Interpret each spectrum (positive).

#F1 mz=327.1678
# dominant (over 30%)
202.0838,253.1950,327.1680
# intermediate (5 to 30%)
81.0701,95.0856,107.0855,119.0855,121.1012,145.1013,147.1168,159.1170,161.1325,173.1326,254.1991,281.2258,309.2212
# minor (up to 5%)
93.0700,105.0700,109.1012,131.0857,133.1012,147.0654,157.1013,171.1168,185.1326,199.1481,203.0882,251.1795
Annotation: Low-mass fragments fit 173.1326 C13H17+, 161.1325 C12H17+, 159.1170 C12H15+, 147.1168 C11H15+, 145.1013 C11H13+, 121.1012 C9H13+, 107.0855 C8H11+, 95.0856 C7H11+. Observed at 204 s.

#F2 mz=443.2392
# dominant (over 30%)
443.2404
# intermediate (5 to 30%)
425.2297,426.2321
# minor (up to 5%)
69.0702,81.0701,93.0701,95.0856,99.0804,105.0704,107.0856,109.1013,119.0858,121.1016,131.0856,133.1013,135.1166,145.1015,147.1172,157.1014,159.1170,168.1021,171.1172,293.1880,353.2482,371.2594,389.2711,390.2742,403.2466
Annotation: Losses from the precursor: H2O to 425.2297. Peaks explained: 425.2297 C24H34NaO5+, 95.0856 C7H11+. Best ion formula, uncertain: C24H36NaO6+. Estimated probability 0.72. Observed at 206 s.

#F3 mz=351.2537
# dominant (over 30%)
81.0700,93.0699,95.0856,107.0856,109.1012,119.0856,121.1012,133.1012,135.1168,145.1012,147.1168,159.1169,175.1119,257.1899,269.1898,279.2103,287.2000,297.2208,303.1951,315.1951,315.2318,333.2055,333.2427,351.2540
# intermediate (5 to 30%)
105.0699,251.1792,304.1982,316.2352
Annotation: Losses from the precursor: H2O to 333.2427, 2 H2O to 315.2318, 3 H2O to 297.2208. Fragments: 315.2318 C21H31O2+, 303.1951 C19H27O3+, 297.2208 C21H29O+, 269.1898 C19H25O+, 147.1168 C11H15+, 107.0856 C8H11+. Best ion formula, uncertain: C21H35O4+. Estimated probability 0.57. Observed at 207 s.
Chance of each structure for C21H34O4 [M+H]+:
- 0.13 3alpha,20alpha,21-Trihydroxy-5beta-pregnane-11-one, CC12CC(=O)C3C(CCC4CC(O)CCC43C)C1CCC2C(O)CO
- 0.06 Pregnanetriolone, CC(O)C1(O)CCC2C3CCC4CC(O)CCC4(C)C3C(=O)CC21C
- 0.81 something else

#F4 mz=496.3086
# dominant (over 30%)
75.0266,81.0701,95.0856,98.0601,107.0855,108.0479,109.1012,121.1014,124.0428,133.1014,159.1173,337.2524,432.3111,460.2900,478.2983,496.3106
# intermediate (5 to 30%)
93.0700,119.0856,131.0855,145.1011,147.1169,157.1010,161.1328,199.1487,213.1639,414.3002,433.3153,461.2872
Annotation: Losses from the precursor: H2O to 478.2983, 2 H2O to 460.2900. Best ion formula, uncertain: C27H46NO5S+. A better scan would help confirm this. Estimated probability 0.70. Observed at 207 s.

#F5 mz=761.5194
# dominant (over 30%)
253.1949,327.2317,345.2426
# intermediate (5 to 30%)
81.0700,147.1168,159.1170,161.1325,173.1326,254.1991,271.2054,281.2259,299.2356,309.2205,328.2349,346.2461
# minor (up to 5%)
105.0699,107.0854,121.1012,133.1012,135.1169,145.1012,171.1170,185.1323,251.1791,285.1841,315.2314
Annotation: Main product ions: 345.2426 C22H33O3+, 327.2317 C22H31O2+, 309.2205 C22H29O+, 299.2356 C21H31O+, 253.1949 C19H25+, 159.1170 C12H15+. Best ion formula, uncertain: C44H73O10+. Estimated probability 0.75. Observed at 209 s.
Chance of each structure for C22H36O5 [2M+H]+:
- 0.30 Bisnorcholic acid, CC(C(=O)O)C1CCC2C3C(O)CC4CC(O)CCC4(C)C3CC(O)C12C
- 0.13 Dinoravicholic acid, CC(C(=O)O)C1C(O)CC2C3C(O)CC4CC(O)CCC4(C)C3CCC21C
- 0.04 Dinorhyocholic acid, CC(C(=O)O)C1CCC2C3C(O)C(O)C4CC(O)CCC4(C)C3CCC12C
- 0.53 something else

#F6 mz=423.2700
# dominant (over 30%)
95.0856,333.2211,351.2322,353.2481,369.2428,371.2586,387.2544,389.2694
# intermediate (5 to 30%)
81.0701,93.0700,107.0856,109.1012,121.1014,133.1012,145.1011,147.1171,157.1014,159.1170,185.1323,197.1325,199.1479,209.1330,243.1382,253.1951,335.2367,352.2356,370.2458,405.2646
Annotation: Peaks explained: 369.2428 C24H33O3+, 351.2322 C24H31O2+. Best ion formula, uncertain: C24H39O6+. Estimated probability 0.62. Observed at 210 s.
Chance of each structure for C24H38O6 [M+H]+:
- 0.08 CC(CCC(=O)O)C1CCC2C3C(=O)C(O)C4CC(O)CCC4(C)C3CC(O)C12C
- 0.07 CC(CCC(=O)O)C1CCC2C3C(O)CC4CC(O)CCC4(C)C3C(=O)C(O)C12C
- 0.85 something else

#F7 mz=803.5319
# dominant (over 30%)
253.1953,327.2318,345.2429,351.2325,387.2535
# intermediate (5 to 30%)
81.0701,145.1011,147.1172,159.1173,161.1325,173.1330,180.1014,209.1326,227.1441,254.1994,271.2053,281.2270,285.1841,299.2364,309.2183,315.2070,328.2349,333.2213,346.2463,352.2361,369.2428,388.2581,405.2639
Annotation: Low-mass fragments fit 173.1330 C13H17+, 161.1325 C12H17+, 159.1173 C12H15+, 147.1172 C11H15+, 145.1011 C11H13+, 81.0701 C6H9+. Observed at 210 s.

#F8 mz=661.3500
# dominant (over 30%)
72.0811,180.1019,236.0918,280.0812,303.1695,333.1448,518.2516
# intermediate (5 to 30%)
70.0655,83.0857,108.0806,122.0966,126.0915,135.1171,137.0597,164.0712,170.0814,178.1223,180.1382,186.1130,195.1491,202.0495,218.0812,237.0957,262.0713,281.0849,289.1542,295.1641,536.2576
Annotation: Low-mass fragments fit 135.1171 C10H15+, 122.0966 C8H12N+, 108.0806 C7H10N+, 83.0857 C6H11+, 72.0811 C4H10N+, 70.0655 C4H8N+. Observed at 210 s.

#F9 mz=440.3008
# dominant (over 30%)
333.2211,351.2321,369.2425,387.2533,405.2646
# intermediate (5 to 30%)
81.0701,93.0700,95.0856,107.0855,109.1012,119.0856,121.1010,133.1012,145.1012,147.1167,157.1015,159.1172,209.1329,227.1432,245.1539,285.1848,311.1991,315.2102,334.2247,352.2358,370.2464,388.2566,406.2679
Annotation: Losses from the precursor: H2O + NH3 to 405.2646. Peaks explained: 387.2533 C24H35O4+, 351.2321 C24H31O2+. Likely formula C24H38O6 ([M+NH4]+, ion C24H42NO6+). Class: Steroids and steroid derivatives. Estimated probability 0.88. Observed at 211 s.
Chance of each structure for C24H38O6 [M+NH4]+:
- 0.15 CC(CCC(=O)O)C1CCC2C3C(=O)C(O)C4CC(O)CCC4(C)C3CC(O)C12C
- 0.11 CC(CCC(=O)O)C1CCC2C3C(O)CC4CC(O)CCC4(C)C3C(=O)C(O)C12C
- 0.05 CC(CCC(=O)O)C1CCC2C3C(O)CC4CC(=O)C(O)CC4(C)C3CC(O)C12C
- 0.69 something else

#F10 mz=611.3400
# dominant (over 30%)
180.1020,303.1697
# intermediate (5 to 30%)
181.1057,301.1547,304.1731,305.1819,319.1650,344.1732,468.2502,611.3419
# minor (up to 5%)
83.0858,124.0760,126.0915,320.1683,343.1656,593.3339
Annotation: Likely formula C33H46N4O7 ([M+H]+, ion C33H47N4O7+). Class: Tetrapyrroles and derivatives. Estimated probability 0.82. Observed at 211 s.

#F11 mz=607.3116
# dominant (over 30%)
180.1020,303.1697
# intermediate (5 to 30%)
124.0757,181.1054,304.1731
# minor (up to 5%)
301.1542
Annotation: Main product ions: 303.1697 C17H23N2O3+, 180.1020 C10H14NO2+. Best ion formula, uncertain: C33H43N4O7+. Class: Tetrapyrroles and derivatives. Estimated probability 0.89. Observed at 211 s.

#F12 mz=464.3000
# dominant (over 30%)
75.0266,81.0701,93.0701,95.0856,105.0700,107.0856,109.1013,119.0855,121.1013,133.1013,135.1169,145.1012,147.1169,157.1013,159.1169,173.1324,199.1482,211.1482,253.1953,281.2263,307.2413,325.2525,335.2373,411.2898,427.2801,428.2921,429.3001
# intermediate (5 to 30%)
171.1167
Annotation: Main product ions: 109.1013 C8H13+, 95.0856 C7H11+, 81.0701 C6H9+. Best ion formula, uncertain: C26H42NO6+. Estimated probability 0.69. Observed at 212 s.

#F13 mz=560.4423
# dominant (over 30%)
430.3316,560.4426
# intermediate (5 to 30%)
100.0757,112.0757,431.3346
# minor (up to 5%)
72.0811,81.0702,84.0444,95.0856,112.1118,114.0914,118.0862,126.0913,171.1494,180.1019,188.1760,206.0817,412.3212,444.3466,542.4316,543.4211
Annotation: Fragments: 430.3316 C27H44NO3+, 112.0757 C6H10NO+, 100.0757 C5H10NO+. Likely formula C33H57N3O4 ([M+H]+, ion C33H58N3O4+). Estimated probability 0.74. Observed at 212 s.
Chance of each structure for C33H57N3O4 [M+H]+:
- 0.17 CC(=O)NCCCCNCCCNC(=O)CC=C(C)C1CCC2C3C(O)CC4CC(O)CCC4(C)C3CCC12C (in silico)
- 0.83 something else

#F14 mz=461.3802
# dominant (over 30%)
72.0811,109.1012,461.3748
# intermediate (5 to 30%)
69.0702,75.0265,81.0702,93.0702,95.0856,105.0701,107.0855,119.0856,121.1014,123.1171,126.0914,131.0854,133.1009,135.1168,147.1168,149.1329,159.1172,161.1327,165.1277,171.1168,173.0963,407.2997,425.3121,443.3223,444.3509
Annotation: Low-mass fragments fit 121.1014 C9H13+, 119.0856 C9H11+, 109.1012 C8H13+, 107.0855 C8H11+, 95.0856 C7H11+, 81.0702 C6H9+, 72.0811 C4H10N+, 69.0702 C5H9+. Observed at 212 s.

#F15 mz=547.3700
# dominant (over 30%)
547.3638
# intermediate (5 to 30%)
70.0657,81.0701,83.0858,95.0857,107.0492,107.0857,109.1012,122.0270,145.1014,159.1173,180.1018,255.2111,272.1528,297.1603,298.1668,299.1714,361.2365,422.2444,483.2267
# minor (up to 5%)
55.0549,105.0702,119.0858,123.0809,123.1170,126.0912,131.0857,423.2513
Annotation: Low-mass fragments fit 159.1173 C12H15+, 145.1014 C11H13+, 109.1012 C8H13+, 107.0857 C8H11+, 95.0857 C7H11+, 83.0858 C6H11+, 81.0701 C6H9+, 70.0657 C4H8N+. Observed at 212 s.

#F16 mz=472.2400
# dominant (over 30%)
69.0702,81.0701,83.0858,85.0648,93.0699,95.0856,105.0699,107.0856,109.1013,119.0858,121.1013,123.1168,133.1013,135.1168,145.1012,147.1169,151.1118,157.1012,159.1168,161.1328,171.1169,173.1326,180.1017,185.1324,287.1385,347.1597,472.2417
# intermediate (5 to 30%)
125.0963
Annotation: Low-mass fragments fit 159.1168 C12H15+, 123.1168 C9H15+, 121.1013 C9H13+, 119.0858 C9H11+, 109.1013 C8H13+, 107.0856 C8H11+, 95.0856 C7H11+, 81.0701 C6H9+. Tentative formulas, best first: C19H38NO12+, score 0.33. Observed at 212 s.

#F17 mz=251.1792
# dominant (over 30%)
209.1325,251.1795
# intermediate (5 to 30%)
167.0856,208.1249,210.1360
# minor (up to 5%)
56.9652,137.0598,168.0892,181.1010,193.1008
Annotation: Losses from the precursor: C3H6 to 209.1325. Composition C19H23+; not identified further. A better scan would help confirm this. Estimated probability 0.97. Observed at 214 s.

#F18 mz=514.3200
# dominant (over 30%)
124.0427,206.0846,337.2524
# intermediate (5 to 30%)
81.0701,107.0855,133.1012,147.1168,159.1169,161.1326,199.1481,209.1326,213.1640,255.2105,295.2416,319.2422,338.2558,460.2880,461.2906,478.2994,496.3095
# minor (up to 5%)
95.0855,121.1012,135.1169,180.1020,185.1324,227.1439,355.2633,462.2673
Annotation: Losses from the precursor: 3 H2O to 460.2880. Fragment formulas: 460.2880 C27H42NO3S+, 337.2524 C24H33O+, 319.2422 C24H31+, 255.2105 C19H27+, 206.0846 C8H16NO3S+, 124.0427 C3H10NO2S+. Tentatively CC(CCC(=O)NCCS(C)(=O)=O)C1CCC2C3C(O)CC4CC(O)CCC4(C)C3CC(O)C12C or a related isomer (C27H47NO6S, [M+H]+). Class: Steroids and steroid derivatives. Estimated probability 0.51. Observed at 215 s.
Chance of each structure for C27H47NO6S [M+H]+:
- 0.25 CC(CCC(=O)NCCS(C)(=O)=O)C1CCC2C3C(O)CC4CC(O)CCC4(C)C3CC(O)C12C
- 0.06 CC(CCC(=O)NCCS(C)(=O)=O)C1CCC2C3C(O)C(O)C4CC(O)CCC4(C)C3CCC12C (in silico)
- 0.69 something else

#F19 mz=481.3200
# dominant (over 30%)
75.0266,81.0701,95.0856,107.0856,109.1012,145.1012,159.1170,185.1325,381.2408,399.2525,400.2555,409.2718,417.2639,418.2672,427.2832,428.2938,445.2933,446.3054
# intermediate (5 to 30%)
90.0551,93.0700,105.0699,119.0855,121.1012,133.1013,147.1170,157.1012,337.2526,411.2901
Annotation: Low-mass fragments fit 159.1170 C12H15+, 145.1012 C11H13+, 119.0855 C9H11+, 109.1012 C8H13+, 107.0856 C8H11+, 95.0856 C7H11+, 90.0551 C3H8NO2+, 81.0701 C6H9+. Observed at 217 s.

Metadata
Species: Rattus norvegicus
Acquired on: Q Exactive
Material: feces
Project: ONR RatStudy
